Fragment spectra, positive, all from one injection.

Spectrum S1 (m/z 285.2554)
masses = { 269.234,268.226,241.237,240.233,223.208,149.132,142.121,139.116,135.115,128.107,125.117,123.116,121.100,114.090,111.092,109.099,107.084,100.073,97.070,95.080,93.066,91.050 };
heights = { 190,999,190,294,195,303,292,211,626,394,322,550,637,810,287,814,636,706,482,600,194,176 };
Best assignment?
Losses from the precursor: NH3 to 268.226, CH3NO to 240.233. Tentative formulas, best first: C16H33N2O2+, score 0.73. If right, neutral C16H32N2O2, [M+H]+. If C16H33N2O2+: peaks explained: 268.226 C16H30NO2+, 240.233 C15H30NO+, 149.132 C11H17+, 142.121 C8H16NO+, 135.115 C10H15+, 128.107 C7H14NO+, 123.116 C9H15+, 121.100 C9H13+, 114.090 C6H12NO+, 111.092 C6H11N2+, 109.099 C8H13+, 107.084 C8H11+, 93.066 C2H9N2O2+, 91.050 C2H7N2O2+. It comes off at 902 s.

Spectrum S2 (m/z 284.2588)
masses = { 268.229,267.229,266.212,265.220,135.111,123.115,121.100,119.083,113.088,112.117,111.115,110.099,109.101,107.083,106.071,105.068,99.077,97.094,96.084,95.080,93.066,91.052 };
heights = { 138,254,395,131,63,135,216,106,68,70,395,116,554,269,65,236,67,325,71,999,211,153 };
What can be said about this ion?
Tentative composition C17H34NO2+. Some main peaks are unassigned, so the spectrum may be mixed. It comes off at 914 s.

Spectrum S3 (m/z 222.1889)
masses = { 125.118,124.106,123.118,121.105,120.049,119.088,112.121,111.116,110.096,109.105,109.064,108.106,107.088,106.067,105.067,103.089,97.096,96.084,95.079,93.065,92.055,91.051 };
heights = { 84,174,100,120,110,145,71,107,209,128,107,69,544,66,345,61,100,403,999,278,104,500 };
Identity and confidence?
Not annotated. It comes off at 907 s.

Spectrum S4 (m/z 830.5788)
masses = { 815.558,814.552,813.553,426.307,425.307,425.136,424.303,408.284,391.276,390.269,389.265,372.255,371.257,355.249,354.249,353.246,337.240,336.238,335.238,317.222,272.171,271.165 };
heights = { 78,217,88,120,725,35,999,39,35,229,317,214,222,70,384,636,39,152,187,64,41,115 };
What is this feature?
Tentatively 3-alpha-7-beta-12-keto, CC(CCC(=O)O)C1CCC2C3C(O)CC4CC(O)CCC4(C)C3CC(=O)C12C or a related isomer (C24H38O5, [2M+NH4]+). This ion alone may not settle the call. It comes off at 904 s.
Peaks: 813.553: C48H77O10+ (NH3 lost) | 426.307: C20H44NO8+ | 389.265: C24H37O4+ | 372.255: C23H34NO3+ | 371.257: C24H35O3+ | 354.249: C16H36NO7+ | 353.246: C24H33O2+ | 336.238: C16H34NO6+ | 317.222: C24H29+ | 271.165: C18H23O2+

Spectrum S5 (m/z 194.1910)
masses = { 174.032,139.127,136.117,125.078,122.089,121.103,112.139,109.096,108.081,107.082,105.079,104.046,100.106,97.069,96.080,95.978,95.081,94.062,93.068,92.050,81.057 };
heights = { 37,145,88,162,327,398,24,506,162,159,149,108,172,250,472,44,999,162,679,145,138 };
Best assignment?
Tentative composition C13H24N+. Some main peaks are unassigned, so the spectrum may be mixed. It comes off at 910 s.

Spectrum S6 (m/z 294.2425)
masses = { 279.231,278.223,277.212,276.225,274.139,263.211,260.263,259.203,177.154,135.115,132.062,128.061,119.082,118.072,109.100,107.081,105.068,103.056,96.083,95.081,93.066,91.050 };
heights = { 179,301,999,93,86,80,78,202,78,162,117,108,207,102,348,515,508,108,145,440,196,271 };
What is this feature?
Tentative composition C18H32NO2+. It comes off at 928 s.
Peaks: 277.212: C18H29O2+ (NH3 lost) | 259.203: C18H27O+ (H2O + NH3 lost) | 135.115: C10H15+ | 109.100: C8H13+ | 105.068: C8H9+

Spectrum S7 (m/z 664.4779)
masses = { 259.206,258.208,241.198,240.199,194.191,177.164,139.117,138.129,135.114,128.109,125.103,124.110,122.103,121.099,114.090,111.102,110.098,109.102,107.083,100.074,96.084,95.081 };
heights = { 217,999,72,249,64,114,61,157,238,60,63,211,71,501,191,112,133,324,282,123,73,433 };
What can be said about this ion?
Fragments with one fitting formula: 138.129 C9H16N+, 110.098 C7H12N+, 109.102 C8H13+. It comes off at 907 s.

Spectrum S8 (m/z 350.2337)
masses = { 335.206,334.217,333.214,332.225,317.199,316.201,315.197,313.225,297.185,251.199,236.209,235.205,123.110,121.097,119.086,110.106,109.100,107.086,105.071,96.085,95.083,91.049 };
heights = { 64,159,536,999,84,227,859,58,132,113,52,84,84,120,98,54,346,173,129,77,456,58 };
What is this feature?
Tentative composition C20H32NO4+. It comes off at 912 s.

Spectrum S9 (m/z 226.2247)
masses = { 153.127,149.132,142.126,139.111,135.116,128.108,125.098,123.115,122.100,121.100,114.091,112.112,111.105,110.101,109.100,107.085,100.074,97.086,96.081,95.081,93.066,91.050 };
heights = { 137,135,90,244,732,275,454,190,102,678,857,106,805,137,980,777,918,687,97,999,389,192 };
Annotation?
No annotation. It comes off at 897 s.

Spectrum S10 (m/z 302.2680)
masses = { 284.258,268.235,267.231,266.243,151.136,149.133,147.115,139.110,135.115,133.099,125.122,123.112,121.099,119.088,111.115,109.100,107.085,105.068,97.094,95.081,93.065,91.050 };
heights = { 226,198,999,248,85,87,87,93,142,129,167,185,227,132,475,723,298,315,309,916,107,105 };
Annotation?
Losses from the precursor: H2O to 284.258, H2O + NH3 to 267.231. Fragments with one fitting formula: 111.115 C8H15+. It comes off at 926 s.

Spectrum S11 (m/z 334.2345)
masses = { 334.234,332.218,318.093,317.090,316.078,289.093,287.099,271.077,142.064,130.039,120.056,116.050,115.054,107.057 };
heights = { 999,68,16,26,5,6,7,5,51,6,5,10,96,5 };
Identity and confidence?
Tentative formulas, best first: C15H32N3O5+, score 0.18; C20H32NO3+, score 0.08. It comes off at 927 s.

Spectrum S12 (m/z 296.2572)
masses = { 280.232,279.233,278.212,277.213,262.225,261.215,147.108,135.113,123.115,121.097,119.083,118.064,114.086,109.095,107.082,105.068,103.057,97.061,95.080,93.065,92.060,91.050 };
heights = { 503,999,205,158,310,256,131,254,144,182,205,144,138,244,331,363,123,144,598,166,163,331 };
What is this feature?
Tentative composition C18H34NO2+. Some main peaks are unassigned, so the spectrum may be mixed. It comes off at 916 s.

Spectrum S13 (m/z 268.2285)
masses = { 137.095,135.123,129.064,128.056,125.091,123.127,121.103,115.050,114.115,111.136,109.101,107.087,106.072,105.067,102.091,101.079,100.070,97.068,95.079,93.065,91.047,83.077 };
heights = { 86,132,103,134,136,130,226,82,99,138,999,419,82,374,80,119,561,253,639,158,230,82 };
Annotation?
Unassigned. It comes off at 920 s.

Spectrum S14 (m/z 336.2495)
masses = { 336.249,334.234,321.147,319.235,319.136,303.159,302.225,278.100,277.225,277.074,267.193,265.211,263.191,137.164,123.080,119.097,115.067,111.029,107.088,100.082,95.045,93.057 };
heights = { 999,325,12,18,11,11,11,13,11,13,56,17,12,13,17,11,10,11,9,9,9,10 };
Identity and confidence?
The ion is C18H35NNaO3+. This ion alone may not settle the call. It comes off at 919 s.

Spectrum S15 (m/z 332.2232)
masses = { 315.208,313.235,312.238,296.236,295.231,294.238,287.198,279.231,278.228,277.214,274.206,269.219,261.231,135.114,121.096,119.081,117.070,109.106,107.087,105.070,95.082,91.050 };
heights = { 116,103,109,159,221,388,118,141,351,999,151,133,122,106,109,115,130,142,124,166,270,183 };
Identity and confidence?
Losses from the precursor: CH3NO to 287.198. Fragments with one fitting formula: 107.087 C8H11+. It comes off at 913 s.

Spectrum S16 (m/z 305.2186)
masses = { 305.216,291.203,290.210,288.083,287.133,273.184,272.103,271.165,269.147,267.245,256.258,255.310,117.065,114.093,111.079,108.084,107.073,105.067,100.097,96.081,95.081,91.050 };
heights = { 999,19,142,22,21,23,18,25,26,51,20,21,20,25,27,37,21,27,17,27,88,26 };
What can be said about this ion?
Fragments with one fitting formula: 114.093 C6H12NO+, 96.081 C6H10N+. It comes off at 895 s.

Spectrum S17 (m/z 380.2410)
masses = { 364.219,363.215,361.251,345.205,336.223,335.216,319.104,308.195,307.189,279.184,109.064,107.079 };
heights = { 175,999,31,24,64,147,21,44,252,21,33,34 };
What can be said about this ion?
Losses from the precursor: NH3 to 363.215, CH3NO to 335.216. Tentative formulas, best first: C19H35NNaO5+, score 0.50. If right, neutral C19H35NO5, [M+Na]+. If C19H35NNaO5+: assigned ions: 363.215 C19H32NaO5+, 335.216 C18H32NaO4+. It comes off at 921 s.

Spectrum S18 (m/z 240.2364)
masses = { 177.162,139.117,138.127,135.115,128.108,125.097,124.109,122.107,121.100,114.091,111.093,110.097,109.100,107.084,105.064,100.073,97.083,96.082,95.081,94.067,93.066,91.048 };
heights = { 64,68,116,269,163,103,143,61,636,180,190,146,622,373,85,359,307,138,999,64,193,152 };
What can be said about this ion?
No annotation. It comes off at 905 s.

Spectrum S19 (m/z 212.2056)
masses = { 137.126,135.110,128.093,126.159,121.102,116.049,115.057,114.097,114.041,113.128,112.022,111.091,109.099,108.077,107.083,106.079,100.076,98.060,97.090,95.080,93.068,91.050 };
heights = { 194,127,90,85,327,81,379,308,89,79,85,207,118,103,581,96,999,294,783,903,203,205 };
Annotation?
Unassigned. It comes off at 906 s.

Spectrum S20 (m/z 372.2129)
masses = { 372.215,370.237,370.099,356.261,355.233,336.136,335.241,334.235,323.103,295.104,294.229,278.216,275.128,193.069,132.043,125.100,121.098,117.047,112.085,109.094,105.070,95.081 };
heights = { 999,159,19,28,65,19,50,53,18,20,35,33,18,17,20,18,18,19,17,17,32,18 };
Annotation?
Tentative composition C20H31NNaO4+. This ion alone may not settle the call. It comes off at 913 s.

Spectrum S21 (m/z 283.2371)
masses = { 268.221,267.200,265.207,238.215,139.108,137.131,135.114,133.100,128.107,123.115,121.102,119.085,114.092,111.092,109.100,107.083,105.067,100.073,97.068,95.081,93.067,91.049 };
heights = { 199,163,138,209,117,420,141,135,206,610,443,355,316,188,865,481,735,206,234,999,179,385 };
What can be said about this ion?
Losses from the precursor: CH3NO to 238.215. Fragments with one fitting formula: 121.102 C9H13+, 111.092 C6H11N2+. It comes off at 894 s.

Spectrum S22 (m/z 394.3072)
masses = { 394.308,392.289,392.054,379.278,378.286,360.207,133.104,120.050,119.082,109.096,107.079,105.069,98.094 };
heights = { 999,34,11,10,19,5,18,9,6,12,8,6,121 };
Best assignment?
The ion is C27H40NO+. It comes off at 892 s.

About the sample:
Organism: Bacteria (unidentified marine isolate)
Instrument: micrOTOF-Q II
Method: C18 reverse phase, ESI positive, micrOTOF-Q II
Material: bacterial culture extract
Insecticidal activity class: C
Medium: A1 liquid medium
Extract: ethyl acetate
Study: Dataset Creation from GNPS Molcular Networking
